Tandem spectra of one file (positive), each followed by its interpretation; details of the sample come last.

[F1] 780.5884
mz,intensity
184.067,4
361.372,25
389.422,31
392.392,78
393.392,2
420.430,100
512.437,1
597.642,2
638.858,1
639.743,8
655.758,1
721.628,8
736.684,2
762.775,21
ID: A weak lead: PE 40:3, C45H84NO8P, [M+H-H2O]+. RT 3705 s.

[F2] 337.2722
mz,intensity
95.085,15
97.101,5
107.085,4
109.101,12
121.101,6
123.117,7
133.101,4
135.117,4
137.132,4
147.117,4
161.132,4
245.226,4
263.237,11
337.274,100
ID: Probably MG 18:2, C21H38O4, as [M+H-H2O]+. (p = 0.72). RT 3709 s.
Peaks: 95.085 C7H11+; 97.101 C7H13+; 107.085 C8H11+; 109.101 C8H13+; 121.101 C9H13+; 123.117 C9H15+; 133.101 C10H13+; 135.117 C10H15+; 137.132 C10H17+; 147.117 C11H15+ loss of C10H22O3; 161.132 C12H17+ loss of C9H20O3; 245.226 C18H29+ loss of C3H8O3; 263.237 C18H31O+ loss of C3H6O2; 337.274 C21H37O3+ (precursor)

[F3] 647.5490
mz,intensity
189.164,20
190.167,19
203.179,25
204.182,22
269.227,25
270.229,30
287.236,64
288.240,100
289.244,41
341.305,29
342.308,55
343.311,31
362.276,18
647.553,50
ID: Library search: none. Formula: undetermined. RT 3702 s.

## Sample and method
Source: Papio anubis
MS platform: LTQ Orbitrap Velos (Thermo Scientific)
Sample metadata: material: fetal cardiac tissue
Study: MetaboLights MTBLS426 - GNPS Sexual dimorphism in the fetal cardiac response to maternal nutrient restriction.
